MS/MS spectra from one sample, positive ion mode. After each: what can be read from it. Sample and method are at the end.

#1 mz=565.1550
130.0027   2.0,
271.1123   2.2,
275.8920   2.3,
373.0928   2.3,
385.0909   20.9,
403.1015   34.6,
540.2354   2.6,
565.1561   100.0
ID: Tentative composition C26H29O14+. Estimated probability 0.68. Retention 1.9 min.
Ranked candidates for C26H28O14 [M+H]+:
O=c1cc(-c2ccc(O)cc2)oc2cc(O)c(C3OCC(O)C(O)C3OC3OC(CO)C(O)C(O)C3O)c(O)c12: 0.20
other: 0.80

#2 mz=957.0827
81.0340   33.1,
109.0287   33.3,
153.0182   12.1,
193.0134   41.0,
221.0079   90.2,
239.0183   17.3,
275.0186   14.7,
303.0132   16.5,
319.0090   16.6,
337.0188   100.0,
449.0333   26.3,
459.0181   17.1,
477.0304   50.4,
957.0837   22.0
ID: Tentative composition C40H29O28+. Estimated probability 0.63. Retention 4.2 min.

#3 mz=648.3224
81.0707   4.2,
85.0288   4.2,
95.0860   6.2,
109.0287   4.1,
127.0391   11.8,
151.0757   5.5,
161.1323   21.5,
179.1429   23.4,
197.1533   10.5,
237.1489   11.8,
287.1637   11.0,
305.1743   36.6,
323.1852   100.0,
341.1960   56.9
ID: Tentative composition C30H50NO14+. Estimated probability 0.81. Retention 5.2 min.

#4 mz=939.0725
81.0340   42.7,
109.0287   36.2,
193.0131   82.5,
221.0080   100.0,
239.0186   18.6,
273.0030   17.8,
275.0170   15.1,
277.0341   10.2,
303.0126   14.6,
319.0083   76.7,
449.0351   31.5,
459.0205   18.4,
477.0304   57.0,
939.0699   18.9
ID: Small ions: 109.0287 C6H5O2+, 81.0340 C5H5O+. Retention 4.2 min.

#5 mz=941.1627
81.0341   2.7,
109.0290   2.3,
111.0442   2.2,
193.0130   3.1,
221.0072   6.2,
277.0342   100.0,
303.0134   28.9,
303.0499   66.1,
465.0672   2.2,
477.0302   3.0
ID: Tentative composition C42H37O25+. Estimated probability 0.79. Retention 4.3 min.

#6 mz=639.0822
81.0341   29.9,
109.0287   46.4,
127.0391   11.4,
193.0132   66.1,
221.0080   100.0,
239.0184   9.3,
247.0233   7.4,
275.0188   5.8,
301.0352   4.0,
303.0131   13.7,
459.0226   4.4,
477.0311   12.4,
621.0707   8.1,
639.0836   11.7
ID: Candidate ion formulas, none certain: C26H23O19+ (97% of fragment height). Neutral losses: C6H10O5 to 477.0311. Small ions: 109.0287 C6H5O2+, 81.0341 C5H5O+. Retention 4.0 min.

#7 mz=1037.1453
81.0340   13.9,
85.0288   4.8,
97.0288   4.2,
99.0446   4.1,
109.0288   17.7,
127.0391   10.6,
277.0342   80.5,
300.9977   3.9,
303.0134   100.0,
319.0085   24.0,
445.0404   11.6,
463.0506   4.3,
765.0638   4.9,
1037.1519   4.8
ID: Small ions: 109.0288 C6H5O2+, 81.0340 C5H5O+. Retention 4.0 min.

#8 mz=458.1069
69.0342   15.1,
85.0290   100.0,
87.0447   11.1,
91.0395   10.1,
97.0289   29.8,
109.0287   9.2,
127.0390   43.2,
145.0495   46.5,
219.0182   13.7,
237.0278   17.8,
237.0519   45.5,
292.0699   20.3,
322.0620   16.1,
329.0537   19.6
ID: Small ions: 109.0287 C6H5O2+, 97.0289 C5H5O2+, 91.0395 C3H7O3+, 87.0447 C4H7O2+, 85.0290 C4H5O2+, 69.0342 C4H5O+. Retention 1.9 min.

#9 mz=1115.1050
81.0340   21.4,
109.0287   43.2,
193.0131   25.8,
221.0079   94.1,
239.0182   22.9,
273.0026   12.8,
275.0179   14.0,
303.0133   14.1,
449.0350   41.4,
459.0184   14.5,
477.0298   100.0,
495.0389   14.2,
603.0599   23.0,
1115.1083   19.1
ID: Small ions: 109.0287 C6H5O2+, 81.0340 C5H5O+. Retention 4.0 min.

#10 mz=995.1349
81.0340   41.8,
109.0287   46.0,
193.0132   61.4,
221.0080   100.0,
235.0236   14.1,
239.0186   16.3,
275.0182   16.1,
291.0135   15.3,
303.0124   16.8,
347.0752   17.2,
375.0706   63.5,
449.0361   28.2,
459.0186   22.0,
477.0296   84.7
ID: Small ions: 109.0287 C6H5O2+, 81.0340 C5H5O+. Retention 4.9 min.

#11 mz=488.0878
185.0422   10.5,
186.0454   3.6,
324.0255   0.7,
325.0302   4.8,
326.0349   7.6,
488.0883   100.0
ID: Composition C21H20NaO12+; not identified further. The selected precursor is its M+1 isotope peak. Retention 4.5 min.

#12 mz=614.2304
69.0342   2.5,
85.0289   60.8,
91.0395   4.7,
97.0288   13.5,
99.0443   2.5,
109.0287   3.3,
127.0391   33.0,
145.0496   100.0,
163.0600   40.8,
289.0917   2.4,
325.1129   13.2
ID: [M+NH4]+ of C24H36O17; a weak lead is OCC1OC(OC2C(CO)OC(OC3C(CO)OC(Oc4ccc(O)cc4)C(O)C3O)C(O)C2O)C(O)C(O)C1O or something close to it. Estimated probability 0.53. Retention 1.9 min.
Ranked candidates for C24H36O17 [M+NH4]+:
OCC1OC(OC2C(CO)OC(OC3C(CO)OC(Oc4ccc(O)cc4)C(O)C3O)C(O)C2O)C(O)C(O)C1O: 0.10
OCC1OC(OCC2OC(OCC3OC(Oc4ccc(O)cc4)C(O)C(O)C3O)C(O)C(O)C2O)C(O)C(O)C1O: 0.03
other: 0.87

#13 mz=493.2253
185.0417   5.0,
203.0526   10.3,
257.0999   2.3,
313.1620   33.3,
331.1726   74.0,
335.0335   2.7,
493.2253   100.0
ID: Likely formula C20H38O12 ([M+Na]+, ion C20H38NaO12+). Estimated probability 0.90. Retention 5.0 min.

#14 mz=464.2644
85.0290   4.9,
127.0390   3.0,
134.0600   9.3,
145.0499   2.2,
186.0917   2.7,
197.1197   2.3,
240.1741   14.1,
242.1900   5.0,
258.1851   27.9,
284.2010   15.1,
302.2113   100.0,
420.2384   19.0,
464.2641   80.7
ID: Tentative composition C25H38NO7+. Estimated probability 0.56. Retention 4.4 min.

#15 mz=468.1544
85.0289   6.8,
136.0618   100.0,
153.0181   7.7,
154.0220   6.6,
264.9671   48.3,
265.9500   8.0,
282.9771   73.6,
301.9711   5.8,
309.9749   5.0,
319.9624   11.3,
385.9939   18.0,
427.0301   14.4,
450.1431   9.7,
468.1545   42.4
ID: Small ions: 85.0289 C4H5O2+. Retention 1.9 min.

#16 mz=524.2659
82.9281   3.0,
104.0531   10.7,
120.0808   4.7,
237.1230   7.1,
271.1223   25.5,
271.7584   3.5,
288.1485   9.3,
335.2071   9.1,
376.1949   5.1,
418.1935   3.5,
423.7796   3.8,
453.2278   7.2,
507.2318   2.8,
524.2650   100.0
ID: [M+H]+ of C23H37N7O5S; a weak lead is Met-Arg-Phe-Ala acetate salt, CSCCC(N)C(=O)NC(CCCN=C(N)N)C(=O)NC(Cc1ccccc1)C(=O)NC(C)C(=O)O or something close to it. Estimated probability 0.52. Retention 1.0 min.
Ranked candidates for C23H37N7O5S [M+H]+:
Met-Arg-Phe-Ala acetate salt, CSCCC(N)C(=O)NC(CCCN=C(N)N)C(=O)NC(Cc1ccccc1)C(=O)NC(C)C(=O)O: 0.24
other: 0.76

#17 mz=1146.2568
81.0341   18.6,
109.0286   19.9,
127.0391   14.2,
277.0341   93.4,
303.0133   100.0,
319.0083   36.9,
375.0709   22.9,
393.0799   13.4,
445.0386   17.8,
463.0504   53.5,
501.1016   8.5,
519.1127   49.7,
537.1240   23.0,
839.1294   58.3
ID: Small ions: 109.0286 C6H5O2+, 81.0341 C5H5O+. Retention 4.3 min.

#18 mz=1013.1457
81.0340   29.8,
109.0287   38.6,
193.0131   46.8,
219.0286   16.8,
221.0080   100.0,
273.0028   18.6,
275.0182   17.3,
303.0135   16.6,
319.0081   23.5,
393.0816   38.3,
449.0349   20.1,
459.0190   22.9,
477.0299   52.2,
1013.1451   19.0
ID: Small ions: 109.0287 C6H5O2+, 81.0340 C5H5O+. Retention 4.9 min.

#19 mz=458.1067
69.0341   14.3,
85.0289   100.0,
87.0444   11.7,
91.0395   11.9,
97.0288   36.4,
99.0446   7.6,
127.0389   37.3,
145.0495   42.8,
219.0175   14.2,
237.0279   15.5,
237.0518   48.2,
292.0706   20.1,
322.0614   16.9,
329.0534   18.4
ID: Small ions: 99.0446 C5H7O2+, 97.0288 C5H5O2+, 91.0395 C3H7O3+, 87.0444 C4H7O2+, 85.0289 C4H5O2+, 69.0341 C4H5O+. Retention 2.3 min.

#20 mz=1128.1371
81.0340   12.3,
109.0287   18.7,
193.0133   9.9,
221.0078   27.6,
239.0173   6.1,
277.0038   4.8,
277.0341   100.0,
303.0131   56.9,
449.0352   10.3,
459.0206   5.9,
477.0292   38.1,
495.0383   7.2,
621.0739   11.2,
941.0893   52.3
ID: Small ions: 109.0287 C6H5O2+, 81.0340 C5H5O+. Retention 2.0 min.

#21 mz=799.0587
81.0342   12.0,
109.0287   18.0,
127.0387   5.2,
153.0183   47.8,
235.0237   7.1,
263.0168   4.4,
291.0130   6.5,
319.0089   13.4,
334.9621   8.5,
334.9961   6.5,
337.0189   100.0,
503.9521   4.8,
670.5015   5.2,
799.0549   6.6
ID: Small ions: 109.0287 C6H5O2+, 81.0342 C5H5O+. Retention 4.8 min.

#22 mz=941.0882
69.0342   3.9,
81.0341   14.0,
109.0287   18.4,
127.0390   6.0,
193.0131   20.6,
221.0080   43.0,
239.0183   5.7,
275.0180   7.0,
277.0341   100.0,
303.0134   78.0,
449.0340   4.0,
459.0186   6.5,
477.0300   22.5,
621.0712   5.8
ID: Tentative composition C40H29O27+. Estimated probability 0.78. Retention 3.7 min.

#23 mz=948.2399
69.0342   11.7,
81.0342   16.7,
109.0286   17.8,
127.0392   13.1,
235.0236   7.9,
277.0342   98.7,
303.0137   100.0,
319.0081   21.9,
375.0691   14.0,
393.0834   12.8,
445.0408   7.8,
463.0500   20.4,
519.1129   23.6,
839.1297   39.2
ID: Small ions: 109.0286 C6H5O2+, 81.0342 C5H5O+, 69.0342 C4H5O+. Retention 4.6 min.

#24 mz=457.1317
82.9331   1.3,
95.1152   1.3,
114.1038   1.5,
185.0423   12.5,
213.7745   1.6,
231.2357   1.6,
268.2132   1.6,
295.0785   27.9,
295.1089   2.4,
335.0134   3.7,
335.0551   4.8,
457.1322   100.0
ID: Tentative composition C20H25O12+. This scan alone may not settle the call. Retention 2.4 min.

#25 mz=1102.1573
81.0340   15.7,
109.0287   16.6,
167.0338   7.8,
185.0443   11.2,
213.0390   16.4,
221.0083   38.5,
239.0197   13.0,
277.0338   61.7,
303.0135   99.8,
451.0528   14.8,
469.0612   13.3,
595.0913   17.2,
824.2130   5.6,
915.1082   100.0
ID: Likely formula C46H36O31 ([M+NH4]+, ion C46H40NO31+). Estimated probability 0.95. Retention 3.6 min.
Ranked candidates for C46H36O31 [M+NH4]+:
O=C(OC1OC2COC(=O)c3cc(O)c(O)c(O)c3-c3c(cc(O)c(O)c3O)C(=O)OC3C2OC(=O)C24CC5(O)OC6(OCC(O)C6O)C2OC2(O)C4c4c(cc(O)c(O)c4OC52O)C(=O)OC13)c1cc(O)c(O)c(O)c1: 0.14
O=C(OC1OC2COC(=O)c3cc(O)c(O)c(O)c3-c3c(cc(O)c(O)c3O)C(=O)OC3C2OC(=O)C24CC5(O)OC6(OCC(O)C6O)C2OC5(O)C2(O)Oc5c(O)c(O)cc(c5C42)C(=O)OC13)c1cc(O)c(O)c(O)c1: 0.08
other: 0.78

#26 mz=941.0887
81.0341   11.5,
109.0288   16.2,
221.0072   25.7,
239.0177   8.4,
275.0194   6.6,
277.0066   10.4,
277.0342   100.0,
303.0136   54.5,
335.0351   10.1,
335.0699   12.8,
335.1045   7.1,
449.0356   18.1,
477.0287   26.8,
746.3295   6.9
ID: Tentative composition C40H29O27+. Likely class: Tannins. Estimated probability 0.78. Retention 2.0 min.

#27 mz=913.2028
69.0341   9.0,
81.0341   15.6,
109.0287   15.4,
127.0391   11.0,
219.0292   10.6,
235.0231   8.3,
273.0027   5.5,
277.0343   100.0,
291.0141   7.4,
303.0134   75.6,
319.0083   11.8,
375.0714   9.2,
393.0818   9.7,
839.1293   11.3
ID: Tentative composition C42H41O23+. Estimated probability 0.51. Retention 4.6 min.

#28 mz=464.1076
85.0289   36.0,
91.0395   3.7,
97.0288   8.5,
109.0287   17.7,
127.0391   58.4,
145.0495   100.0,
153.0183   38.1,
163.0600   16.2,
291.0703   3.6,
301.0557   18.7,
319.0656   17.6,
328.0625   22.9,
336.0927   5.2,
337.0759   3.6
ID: Small ions: 109.0287 C6H5O2+, 97.0288 C5H5O2+, 85.0289 C4H5O2+. Retention 2.0 min.

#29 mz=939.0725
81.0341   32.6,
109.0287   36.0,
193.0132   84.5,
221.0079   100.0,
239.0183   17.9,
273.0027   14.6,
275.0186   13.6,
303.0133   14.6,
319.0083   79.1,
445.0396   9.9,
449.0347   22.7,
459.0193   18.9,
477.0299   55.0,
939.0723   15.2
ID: Small ions: 109.0287 C6H5O2+, 81.0341 C5H5O+. Retention 4.9 min.

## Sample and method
Organism or sample type: Arctostaphylos uva-ursi
Instrument: Orbitrap Fusion
Study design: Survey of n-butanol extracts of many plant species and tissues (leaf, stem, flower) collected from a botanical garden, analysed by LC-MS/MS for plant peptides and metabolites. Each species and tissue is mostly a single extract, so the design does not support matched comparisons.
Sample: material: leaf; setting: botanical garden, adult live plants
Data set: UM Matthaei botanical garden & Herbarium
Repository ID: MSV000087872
